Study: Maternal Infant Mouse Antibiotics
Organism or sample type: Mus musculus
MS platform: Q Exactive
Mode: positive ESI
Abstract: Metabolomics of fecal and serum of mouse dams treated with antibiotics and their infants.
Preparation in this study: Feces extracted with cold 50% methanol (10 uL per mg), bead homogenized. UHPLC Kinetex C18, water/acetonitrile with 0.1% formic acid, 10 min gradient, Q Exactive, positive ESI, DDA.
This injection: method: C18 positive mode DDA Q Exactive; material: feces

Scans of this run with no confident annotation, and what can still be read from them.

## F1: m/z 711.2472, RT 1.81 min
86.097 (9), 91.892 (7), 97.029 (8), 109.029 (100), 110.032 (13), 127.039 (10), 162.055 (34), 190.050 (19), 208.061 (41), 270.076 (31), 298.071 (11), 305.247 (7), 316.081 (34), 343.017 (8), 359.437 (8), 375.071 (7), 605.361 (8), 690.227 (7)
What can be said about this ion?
C28H43N2O19+; most likely C28H39NO19 as [M+NH4]+. No structure assigned.

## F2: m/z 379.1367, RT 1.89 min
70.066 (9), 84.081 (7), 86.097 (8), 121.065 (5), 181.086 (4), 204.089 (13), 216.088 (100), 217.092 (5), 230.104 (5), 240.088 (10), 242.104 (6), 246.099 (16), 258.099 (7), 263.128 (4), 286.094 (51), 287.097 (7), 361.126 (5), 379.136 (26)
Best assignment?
Main product ions: 286.094 C13H12N5O3+, 246.099 C11H12N5O2+, 216.088 C10H10N5O+, 204.089 C9H10N5O+. C15H19N6O6+; most likely C15H18N6O6 as [M+H]+. No structure assigned.
Candidates for C15H18N6O6 [M+H]+, with the chance of each: COC(=O)NC(C(=O)O)C(O)Cc1c(C)nc2n(C)c3nc[nH]c3c(=O)n12 (in silico): 0.22 | other: 0.78

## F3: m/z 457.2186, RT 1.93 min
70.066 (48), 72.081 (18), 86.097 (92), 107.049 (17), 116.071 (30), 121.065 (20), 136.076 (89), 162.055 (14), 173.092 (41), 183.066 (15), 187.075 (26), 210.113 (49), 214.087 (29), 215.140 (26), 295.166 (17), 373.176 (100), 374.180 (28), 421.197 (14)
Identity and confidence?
Losses from the precursor: 2 H2O to 421.197, C6H10O5 to 295.166. Tentative composition C21H33N2O9+.

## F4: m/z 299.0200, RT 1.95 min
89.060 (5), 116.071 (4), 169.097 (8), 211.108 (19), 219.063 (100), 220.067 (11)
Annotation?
Losses from the precursor: SO3 to 219.063. By mass alone: 89.060 C4H9O2+. No formula scored well. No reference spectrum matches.

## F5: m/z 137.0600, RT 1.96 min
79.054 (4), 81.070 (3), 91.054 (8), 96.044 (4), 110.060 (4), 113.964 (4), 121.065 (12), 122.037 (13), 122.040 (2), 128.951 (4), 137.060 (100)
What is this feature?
Losses from the precursor: CH2O2 to 91.054. C8H9O2+; most likely C8H8O2 as [M+H]+. No structure assigned.

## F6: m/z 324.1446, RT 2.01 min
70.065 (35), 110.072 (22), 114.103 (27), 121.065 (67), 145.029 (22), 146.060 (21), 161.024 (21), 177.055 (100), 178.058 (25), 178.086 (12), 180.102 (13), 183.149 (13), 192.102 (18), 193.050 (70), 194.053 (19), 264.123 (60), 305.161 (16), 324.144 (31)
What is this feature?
Losses from the precursor: C2H4O2 to 264.123, C5H8O4 to 192.102, C6H10O4 to 178.086, C8H13NO5 to 121.065. Main product ions: 264.123 C14H18NO4+, 193.050 C10H9O4+, 177.055 C10H9O3+, 121.065 C8H9O+. Tentative composition C16H22NO6+.

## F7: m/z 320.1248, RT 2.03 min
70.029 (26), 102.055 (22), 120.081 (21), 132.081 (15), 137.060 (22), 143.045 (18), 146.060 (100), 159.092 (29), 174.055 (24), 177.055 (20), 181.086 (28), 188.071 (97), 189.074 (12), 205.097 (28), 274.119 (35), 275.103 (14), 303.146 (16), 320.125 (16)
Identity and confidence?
Losses from the precursor: CH3NO to 275.103, CH2O2 to 274.119. Main product ions: 188.071 C11H10NO2+, 146.060 C9H8NO+. Tentatively aspartyltryptophan, NC(CC(=O)O)C(=O)NC(Cc1c[nH]c2ccccc12)C(=O)O or a related isomer (C15H17N3O5, [M+H]+). Class: Carboxylic acids and derivatives.

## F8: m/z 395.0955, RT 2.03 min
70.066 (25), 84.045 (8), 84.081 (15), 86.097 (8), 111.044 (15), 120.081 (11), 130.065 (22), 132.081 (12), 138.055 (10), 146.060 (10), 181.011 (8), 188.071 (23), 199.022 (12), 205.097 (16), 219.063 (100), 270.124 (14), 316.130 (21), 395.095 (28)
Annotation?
Losses from the precursor: C6H8O6 to 219.063. By mass alone: 138.055 C7H8NO2+, 132.081 C9H10N+, 130.065 C9H8N+, 120.081 C8H10N+, 111.044 C6H7O2+, 86.097 C5H12N+, 84.081 C5H10N+, 70.066 C4H8N+. Possible markers: 130.065 (indole methylene), 70.066 (proline immonium). No formula scored well. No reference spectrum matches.

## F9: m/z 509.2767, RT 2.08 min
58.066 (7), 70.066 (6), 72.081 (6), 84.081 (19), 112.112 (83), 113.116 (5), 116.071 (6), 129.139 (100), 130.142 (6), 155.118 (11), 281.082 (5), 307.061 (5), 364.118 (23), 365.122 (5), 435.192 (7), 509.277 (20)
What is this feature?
By mass alone: 155.118 C8H15N2O+, 129.139 C7H17N2+, 116.071 C5H10NO2+, 112.112 C7H14N+, 84.081 C5H10N+, 72.081 C4H10N+, 70.066 C4H8N+, 58.066 C3H8N+. Possible markers: 84.081 (lysine or pipecolate immonium). Formula candidates: C28H37N4O5+, score 0.25. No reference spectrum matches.

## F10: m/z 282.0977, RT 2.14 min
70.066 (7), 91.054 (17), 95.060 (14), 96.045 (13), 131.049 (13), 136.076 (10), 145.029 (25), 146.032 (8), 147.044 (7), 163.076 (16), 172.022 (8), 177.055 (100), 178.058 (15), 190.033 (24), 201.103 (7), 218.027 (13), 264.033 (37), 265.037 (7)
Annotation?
By mass alone: 136.076 C8H10NO+, 96.045 C5H6NO+, 95.060 C5H7N2+, 91.054 C7H7+, 70.066 C4H8N+. Possible markers: 91.054 (benzyl or tropylium). No formula scored well. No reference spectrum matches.

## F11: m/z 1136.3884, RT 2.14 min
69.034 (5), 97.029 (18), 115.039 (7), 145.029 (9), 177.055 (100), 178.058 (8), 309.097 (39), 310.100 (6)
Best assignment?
By mass alone: 115.039 C5H7O3+, 97.029 C5H5O2+. No formula scored well. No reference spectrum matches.

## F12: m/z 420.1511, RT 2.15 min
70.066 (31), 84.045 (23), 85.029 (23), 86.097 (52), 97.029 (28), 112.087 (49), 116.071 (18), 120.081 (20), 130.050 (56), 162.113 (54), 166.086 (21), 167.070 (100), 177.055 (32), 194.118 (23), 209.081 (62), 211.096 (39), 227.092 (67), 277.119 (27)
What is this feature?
By mass alone: 167.070 C9H11O3+, 162.113 C7H16NO3+, 130.050 C5H8NO3+, 112.087 C5H10N3+, 97.029 C5H5O2+, 86.097 C5H12N+, 85.029 C4H5O2+, 70.066 C4H8N+. Possible markers: 86.097 (leucine or isoleucine immonium), 70.066 (proline immonium). No formula scored well. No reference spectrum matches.

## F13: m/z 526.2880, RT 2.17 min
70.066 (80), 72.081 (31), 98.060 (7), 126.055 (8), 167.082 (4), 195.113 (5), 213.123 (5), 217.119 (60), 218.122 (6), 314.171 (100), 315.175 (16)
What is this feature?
Tentative composition C24H40N5O8+.

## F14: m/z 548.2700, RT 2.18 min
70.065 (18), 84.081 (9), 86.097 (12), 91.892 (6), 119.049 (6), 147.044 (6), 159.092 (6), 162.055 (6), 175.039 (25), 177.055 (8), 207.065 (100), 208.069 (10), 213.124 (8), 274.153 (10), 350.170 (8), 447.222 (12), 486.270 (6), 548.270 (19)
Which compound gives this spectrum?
By mass alone: 159.092 C10H11N2+, 119.049 C8H7O+, 86.097 C5H12N+, 84.081 C5H10N+, 70.065 C4H8N+. Possible markers: 70.065 (proline immonium). No formula scored well. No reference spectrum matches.

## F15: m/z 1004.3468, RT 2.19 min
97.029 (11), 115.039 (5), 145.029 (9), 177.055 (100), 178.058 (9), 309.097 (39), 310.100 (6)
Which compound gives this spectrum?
Peaks explained: 309.097 C15H17O7+, 177.055 C10H9O3+, 145.029 C9H5O2+, 97.029 C5H5O2+. C40H62NO28+; most likely C40H58O28 as [M+NH4]+. No structure assigned.

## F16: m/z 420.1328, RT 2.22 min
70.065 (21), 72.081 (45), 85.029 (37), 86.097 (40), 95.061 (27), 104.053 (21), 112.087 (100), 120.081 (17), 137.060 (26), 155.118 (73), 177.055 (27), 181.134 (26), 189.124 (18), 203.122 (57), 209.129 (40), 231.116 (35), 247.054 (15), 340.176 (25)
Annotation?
Losses from the precursor: SO3 to 340.176. The ion is C17H26NO9S+. A better scan would help confirm this.

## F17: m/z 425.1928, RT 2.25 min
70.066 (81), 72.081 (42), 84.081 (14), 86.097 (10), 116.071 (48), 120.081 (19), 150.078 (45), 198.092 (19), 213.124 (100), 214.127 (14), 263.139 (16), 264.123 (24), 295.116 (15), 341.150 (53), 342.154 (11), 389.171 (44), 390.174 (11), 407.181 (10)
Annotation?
Losses from the precursor: 2 H2O to 389.171, C6H10O5 to 263.139. C20H29N2O8+; most likely C20H28N2O8 as [M+H]+. No structure assigned. Class: Carboxylic acids and derivatives. A better scan would help confirm this.
Candidates for C20H28N2O8 [M+H]+, with the chance of each: O=C(CNC(Cc1ccccc1)C(=O)N1CCCC1C(=O)O)C(O)C(O)C(O)CO (in silico): 0.09 | O=C(O)C1CCCN1C(=O)C(Cc1ccccc1)NCC1(O)OC(CO)C(O)C1O (in silico): 0.04 | other: 0.87

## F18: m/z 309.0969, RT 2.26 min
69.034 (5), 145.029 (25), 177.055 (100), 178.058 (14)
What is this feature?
Losses from the precursor: C5H8O4 to 177.055. C15H17O7+; most likely C15H16O7 as [M+H]+. No structure assigned. Class: Cinnamic acids and derivatives.

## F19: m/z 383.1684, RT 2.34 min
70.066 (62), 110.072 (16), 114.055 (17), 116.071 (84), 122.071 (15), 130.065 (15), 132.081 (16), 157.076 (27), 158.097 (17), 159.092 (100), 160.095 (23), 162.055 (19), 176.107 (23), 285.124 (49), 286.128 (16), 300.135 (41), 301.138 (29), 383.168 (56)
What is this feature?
By mass alone: 159.092 C10H11N2+, 158.097 C11H12N+, 157.076 C10H9N2+, 132.081 C9H10N+, 116.071 C5H10NO2+, 114.055 C5H8NO2+, 110.072 C5H8N3+, 70.066 C4H8N+. Possible markers: 159.092 (tryptophan immonium), 110.072 (histidine immonium), 70.066 (proline immonium). No formula scored well. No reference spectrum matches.

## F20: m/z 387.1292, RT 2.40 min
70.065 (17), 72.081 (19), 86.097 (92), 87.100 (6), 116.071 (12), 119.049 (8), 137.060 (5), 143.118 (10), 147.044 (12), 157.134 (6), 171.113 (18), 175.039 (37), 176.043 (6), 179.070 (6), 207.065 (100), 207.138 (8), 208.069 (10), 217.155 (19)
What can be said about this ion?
Losses from the precursor: C6H12O6 to 207.065. By mass alone: 171.113 C8H15N2O2+, 157.134 C8H17N2O+, 143.118 C7H15N2O+, 116.071 C5H10NO2+, 86.097 C5H12N+, 72.081 C4H10N+, 70.065 C4H8N+. Possible markers: 86.097 (leucine or isoleucine immonium), 70.065 (proline immonium). No formula scored well. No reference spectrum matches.

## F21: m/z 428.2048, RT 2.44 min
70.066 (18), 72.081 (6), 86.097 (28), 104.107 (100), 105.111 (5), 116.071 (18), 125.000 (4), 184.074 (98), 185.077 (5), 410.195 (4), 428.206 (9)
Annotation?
Assigned ions: 184.074 C5H15NO4P+, 104.107 C5H14NO+. Probably LPC 9:1;O2, C17H34NO9P, as [M+H]+.

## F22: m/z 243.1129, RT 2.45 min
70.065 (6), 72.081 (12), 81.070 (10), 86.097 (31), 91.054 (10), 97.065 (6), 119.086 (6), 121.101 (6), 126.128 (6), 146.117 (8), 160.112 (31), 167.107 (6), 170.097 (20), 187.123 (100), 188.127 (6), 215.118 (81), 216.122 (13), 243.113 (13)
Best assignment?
Losses from the precursor: CO to 215.118. By mass alone: 170.097 C12H12N+, 160.112 C11H14N+, 97.065 C6H9O+, 91.054 C7H7+, 86.097 C5H12N+, 81.070 C6H9+, 72.081 C4H10N+, 70.065 C4H8N+. Possible markers: 86.097 (leucine or isoleucine immonium). Formula candidates: C14H15N2O2+, score 0.60. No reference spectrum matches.

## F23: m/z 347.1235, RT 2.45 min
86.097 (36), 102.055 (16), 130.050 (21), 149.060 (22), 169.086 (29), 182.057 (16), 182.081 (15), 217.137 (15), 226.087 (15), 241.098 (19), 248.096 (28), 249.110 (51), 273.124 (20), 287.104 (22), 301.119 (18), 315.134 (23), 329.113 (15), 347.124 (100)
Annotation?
Losses from the precursor: H2O to 329.113, CH2O2 to 301.119, C2H2O3 to 273.124. C17H19N2O6+; most likely C17H18N2O6 as [M+H]+. No structure assigned. A better scan would help confirm this.

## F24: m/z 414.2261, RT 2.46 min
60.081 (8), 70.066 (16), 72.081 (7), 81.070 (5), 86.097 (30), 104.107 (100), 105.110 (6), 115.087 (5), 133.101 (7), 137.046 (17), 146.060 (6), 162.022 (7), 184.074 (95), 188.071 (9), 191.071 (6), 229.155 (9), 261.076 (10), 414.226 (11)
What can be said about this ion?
A weak lead: LPC 9:0;O, C17H36NO8P, [M+H]+.

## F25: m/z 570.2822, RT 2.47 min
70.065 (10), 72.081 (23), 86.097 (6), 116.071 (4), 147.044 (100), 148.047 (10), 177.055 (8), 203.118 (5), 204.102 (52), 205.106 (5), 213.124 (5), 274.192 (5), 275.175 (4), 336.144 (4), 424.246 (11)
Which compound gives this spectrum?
By mass alone: 86.097 C5H12N+, 72.081 C4H10N+, 70.065 C4H8N+. Formula candidates: C30H40N3O8+, score 0.21. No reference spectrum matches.
